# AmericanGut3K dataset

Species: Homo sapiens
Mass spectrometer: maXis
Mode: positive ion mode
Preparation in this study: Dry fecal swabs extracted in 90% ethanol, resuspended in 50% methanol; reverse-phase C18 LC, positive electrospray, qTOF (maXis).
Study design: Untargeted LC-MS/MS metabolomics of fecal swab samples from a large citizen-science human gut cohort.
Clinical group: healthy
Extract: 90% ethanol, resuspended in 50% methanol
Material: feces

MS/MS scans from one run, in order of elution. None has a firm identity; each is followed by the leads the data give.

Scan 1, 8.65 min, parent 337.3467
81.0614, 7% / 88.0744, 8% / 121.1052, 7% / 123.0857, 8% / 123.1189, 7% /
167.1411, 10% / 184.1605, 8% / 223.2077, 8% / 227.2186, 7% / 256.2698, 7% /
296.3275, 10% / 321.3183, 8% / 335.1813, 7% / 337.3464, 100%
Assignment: Tentative composition C23H45O+. This scan alone may not settle the call.

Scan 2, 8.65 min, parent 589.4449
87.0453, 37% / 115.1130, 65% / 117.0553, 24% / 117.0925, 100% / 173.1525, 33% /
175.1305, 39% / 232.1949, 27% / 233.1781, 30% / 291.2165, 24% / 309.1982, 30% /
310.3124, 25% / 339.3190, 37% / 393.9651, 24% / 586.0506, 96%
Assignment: Tentative composition C36H61O6+. This scan alone may not settle the call. Some main peaks are unassigned, so the spectrum may be mixed.

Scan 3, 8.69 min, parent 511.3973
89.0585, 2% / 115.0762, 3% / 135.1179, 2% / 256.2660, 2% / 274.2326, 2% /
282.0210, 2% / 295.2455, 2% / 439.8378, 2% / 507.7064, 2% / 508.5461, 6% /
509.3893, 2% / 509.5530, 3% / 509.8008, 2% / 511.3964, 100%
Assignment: Tentative composition C28H56NaO6+. This scan alone may not settle the call.

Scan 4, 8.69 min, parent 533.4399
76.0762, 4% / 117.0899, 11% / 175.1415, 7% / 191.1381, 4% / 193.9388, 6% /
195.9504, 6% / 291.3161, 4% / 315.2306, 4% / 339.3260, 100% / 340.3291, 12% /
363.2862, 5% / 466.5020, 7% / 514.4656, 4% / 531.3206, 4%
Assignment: Tentative composition C30H61O7+. This scan alone may not settle the call. (p = 0.62).
Peak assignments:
339.3260 = C22H43O2+ loss of C8H18O5

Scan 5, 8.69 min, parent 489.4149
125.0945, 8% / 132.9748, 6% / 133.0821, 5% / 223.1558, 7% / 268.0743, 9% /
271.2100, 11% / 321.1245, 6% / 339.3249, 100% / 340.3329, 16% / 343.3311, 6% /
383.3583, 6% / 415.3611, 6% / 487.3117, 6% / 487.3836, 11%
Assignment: The ion is C28H57O6+. This scan alone may not settle the call.

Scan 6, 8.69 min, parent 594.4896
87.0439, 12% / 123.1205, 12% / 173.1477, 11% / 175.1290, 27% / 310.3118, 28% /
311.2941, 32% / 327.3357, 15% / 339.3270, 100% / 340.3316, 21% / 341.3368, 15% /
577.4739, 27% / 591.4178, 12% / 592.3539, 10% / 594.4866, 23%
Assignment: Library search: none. Formula: undetermined. By mass alone: 87.0439 C4H7O2+.

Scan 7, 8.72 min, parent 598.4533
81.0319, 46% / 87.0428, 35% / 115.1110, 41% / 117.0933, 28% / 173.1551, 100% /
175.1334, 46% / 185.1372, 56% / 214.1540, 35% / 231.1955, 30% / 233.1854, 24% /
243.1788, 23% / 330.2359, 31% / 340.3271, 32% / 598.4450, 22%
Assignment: Tentative composition C30H64NO10+. This scan alone may not settle the call.

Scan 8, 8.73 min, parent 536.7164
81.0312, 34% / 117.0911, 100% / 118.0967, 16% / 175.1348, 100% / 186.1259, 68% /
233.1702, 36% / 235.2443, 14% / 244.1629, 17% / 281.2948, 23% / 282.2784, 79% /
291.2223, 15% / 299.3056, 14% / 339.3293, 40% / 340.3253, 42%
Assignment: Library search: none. Formula: undetermined.

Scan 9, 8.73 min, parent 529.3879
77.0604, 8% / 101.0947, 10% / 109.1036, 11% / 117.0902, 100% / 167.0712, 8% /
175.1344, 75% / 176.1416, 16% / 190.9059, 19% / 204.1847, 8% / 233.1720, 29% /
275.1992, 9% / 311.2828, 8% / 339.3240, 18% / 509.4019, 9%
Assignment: Tentative composition C33H53O5+. This scan alone may not settle the call.

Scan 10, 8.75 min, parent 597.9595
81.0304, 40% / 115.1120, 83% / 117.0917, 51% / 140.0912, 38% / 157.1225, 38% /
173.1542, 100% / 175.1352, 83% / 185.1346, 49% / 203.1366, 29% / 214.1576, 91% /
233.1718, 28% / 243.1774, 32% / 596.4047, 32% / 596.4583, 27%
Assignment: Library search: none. Formula: undetermined. By mass alone: 117.0917 C6H13O2+.

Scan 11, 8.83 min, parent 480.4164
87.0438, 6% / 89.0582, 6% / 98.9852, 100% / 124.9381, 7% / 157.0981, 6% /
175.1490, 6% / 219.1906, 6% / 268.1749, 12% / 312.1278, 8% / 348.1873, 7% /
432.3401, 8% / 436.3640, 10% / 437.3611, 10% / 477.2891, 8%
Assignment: Tentative composition C26H59NO4P+. This scan alone may not settle the call. (p = 0.66).
Candidates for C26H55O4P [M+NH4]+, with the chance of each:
23% didodecyl ethyl phosphate, CCCCCCCCCCCCOP(=O)(OCC)OCCCCCCCCCCCC
77% not listed
Peak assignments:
175.1490 = C13H19+
98.9852 = H4O4P+

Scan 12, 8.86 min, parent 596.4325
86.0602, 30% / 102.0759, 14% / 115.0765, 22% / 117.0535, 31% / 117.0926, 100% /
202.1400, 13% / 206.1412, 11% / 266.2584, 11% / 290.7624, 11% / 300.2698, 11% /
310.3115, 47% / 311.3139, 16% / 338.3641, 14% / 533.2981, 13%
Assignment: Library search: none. Formula: undetermined. By mass alone: 115.0765 C6H11O2+, 86.0602 C4H8NO+.

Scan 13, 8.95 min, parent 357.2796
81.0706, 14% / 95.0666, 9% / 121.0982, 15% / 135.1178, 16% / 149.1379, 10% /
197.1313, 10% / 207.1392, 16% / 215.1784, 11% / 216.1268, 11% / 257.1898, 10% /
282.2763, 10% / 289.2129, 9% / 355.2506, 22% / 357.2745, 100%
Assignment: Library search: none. Formula: undetermined. By mass alone: 135.1178 C10H15+, 81.0706 C6H9+.

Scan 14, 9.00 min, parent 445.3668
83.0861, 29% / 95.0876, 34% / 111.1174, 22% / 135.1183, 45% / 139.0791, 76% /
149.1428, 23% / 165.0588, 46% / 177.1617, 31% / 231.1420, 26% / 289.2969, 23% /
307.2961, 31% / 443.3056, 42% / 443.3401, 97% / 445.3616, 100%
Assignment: The ion is C29H49O3+. This scan alone may not settle the call. Some main peaks are unassigned, so the spectrum may be mixed.

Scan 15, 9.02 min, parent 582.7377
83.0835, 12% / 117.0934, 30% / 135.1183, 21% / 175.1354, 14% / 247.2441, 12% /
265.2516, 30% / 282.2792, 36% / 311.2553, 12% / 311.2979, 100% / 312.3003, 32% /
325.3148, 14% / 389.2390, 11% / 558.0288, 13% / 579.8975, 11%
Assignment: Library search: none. Formula: undetermined.

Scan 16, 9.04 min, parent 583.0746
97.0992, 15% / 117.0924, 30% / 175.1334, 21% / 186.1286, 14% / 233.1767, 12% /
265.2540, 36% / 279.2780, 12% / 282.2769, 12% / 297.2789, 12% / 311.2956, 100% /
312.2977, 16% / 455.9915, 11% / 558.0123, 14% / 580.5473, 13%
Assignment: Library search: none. Formula: undetermined.

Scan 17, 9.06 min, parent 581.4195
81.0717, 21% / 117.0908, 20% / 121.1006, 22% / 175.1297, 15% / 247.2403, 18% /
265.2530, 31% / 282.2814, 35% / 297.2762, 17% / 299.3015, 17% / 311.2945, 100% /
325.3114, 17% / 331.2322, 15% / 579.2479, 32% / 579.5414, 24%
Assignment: Tentative composition C35H58NaO5+. This ion alone may not settle the call. Some main peaks are unassigned, so the spectrum may be mixed.

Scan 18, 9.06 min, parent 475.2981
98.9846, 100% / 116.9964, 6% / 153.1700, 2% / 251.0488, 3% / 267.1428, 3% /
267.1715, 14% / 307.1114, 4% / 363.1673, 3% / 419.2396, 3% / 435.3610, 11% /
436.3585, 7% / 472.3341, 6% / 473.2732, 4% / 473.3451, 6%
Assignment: Tentative composition C28H44O4P+. This scan alone may not settle the call. (p = 0.88).
Candidates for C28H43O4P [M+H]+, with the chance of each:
12% CC(C)(C)CC(C)(C)c1ccc(OP(=O)(O)Oc2ccc(C(C)(C)CC(C)(C)C)cc2)cc1
4% bis(2,4-ditert-butylphenyl) hydrogen phosphate, CC(C)(C)c1ccc(OP(=O)(O)Oc2ccc(C(C)(C)C)cc2C(C)(C)C)c(C(C)(C)C)c1
84% not listed
Peak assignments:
98.9846 = H4O4P+

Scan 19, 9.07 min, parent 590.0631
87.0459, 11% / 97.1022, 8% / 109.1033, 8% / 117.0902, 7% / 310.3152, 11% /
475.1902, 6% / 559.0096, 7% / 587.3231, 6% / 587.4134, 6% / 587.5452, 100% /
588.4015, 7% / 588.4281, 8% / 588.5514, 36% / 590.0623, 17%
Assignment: Reads as inorganic or metal-containing ion. This scan alone may not settle the call. (p = 0.78)

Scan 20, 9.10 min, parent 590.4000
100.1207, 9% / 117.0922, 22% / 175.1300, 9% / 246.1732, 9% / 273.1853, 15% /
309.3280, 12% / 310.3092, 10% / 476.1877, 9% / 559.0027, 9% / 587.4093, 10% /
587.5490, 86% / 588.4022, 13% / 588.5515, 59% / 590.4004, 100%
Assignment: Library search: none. Formula: undetermined. By mass alone: 117.0922 C6H13O2+.

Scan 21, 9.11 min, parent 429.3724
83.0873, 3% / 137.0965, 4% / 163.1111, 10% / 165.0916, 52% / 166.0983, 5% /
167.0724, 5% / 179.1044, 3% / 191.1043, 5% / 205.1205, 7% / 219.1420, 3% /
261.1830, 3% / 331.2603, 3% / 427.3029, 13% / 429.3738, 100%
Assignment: The ion is C29H49O2+. This scan alone may not settle the call. (p = 0.97).
Peak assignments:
429.3738 = C29H49O2+ (precursor)
165.0916 = C10H13O2+
137.0965 = C9H13O+

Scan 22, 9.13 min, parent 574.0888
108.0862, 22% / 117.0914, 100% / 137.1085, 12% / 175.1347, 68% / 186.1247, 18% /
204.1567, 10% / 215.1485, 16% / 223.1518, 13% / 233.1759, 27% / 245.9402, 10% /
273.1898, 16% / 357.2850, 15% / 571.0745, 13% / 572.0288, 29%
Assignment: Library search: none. Formula: undetermined. By mass alone: 137.1085 C8H13N2+, 117.0914 C6H13O2+.

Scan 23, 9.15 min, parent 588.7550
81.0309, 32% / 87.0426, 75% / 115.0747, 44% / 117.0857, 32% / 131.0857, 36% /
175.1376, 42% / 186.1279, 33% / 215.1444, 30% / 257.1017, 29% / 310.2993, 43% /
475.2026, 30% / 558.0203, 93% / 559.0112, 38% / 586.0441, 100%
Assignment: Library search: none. Formula: undetermined. By mass alone: 131.0857 C10H11+.

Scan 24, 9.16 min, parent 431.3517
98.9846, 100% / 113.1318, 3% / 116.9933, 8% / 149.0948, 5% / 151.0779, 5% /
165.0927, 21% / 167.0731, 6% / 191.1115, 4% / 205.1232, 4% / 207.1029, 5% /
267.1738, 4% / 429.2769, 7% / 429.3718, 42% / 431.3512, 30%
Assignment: Tentative composition C28H47O3+. This scan alone may not settle the call. Some main peaks are unassigned, so the spectrum may be mixed.

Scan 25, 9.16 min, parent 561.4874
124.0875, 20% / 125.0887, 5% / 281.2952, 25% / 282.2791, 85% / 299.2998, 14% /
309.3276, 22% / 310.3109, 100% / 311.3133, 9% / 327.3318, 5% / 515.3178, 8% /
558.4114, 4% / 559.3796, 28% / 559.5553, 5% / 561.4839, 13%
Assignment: Tentative composition C36H65O4+. This scan alone may not settle the call.

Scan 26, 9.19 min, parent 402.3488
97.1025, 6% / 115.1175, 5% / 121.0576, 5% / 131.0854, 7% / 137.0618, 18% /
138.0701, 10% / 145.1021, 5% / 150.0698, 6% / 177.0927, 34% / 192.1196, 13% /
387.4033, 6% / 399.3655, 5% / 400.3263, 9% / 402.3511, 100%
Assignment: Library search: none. Formula: undetermined. By mass alone: 145.1021 C11H13+, 131.0854 C10H11+.

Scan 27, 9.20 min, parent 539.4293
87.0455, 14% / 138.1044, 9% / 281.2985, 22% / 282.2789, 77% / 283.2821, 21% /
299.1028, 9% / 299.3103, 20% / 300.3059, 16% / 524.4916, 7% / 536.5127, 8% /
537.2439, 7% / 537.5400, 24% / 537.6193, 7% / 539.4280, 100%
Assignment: Tentative composition C30H60NaO6+. This ion alone may not settle the call. Some main peaks are unassigned, so the spectrum may be mixed.

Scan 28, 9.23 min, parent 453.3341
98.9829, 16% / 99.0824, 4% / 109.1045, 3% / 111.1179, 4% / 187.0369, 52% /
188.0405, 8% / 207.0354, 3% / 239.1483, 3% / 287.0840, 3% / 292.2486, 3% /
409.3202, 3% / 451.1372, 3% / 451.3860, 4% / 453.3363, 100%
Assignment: Tentative composition C23H50O6P+. This scan alone may not settle the call. (p = 0.78).
Candidates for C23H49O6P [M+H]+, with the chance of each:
8% 2,3-dihydroxypropyl icosyl hydrogen phosphate, CCCCCCCCCCCCCCCCCCCCOP(=O)(O)OCC(O)CO
3% CC(C)(CCCCCO)CCCCOCCCCC(C)(C)CCCCOP(=O)(O)O
89% not listed
Peak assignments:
453.3363 = C23H50O6P+ (precursor)
187.0369 = C4H12O6P+
111.1179 = C8H15+

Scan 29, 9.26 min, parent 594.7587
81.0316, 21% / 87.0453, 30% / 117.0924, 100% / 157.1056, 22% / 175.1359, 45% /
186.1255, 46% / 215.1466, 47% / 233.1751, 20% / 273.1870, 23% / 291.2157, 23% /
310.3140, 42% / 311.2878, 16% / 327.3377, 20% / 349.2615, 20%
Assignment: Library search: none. Formula: undetermined.
